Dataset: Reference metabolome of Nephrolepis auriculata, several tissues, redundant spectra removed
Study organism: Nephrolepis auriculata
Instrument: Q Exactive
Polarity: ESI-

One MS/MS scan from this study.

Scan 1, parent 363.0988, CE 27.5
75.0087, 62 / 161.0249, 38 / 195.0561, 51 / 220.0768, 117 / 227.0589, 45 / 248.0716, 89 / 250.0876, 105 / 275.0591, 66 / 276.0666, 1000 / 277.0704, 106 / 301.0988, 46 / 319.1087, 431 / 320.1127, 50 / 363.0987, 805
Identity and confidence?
Likely formula C20H16N2O5 ([M-H]-, ion C20H15N2O5-). Estimated probability 0.86.
Structure candidates for C20H16N2O5 [M-H]-, most likely first: 0.10 10-Hydroxycamptothecin, CCC1(O)C(=O)OCc2c1cc1n(c2=O)Cc2cc3cc(O)ccc3nc2-1; 0.90 none of these
Annotated peaks: m/z 75.0087 C2H3O3-; m/z 195.0561 C12H7N2O-; m/z 220.0768 C15H10NO-; m/z 248.0716 C16H10NO2-; m/z 250.0876 C16H12NO2-; m/z 276.0666 C17H10NO3-; m/z 301.0988 C19H13N2O2-; m/z 363.0987 C20H15N2O5- precursor
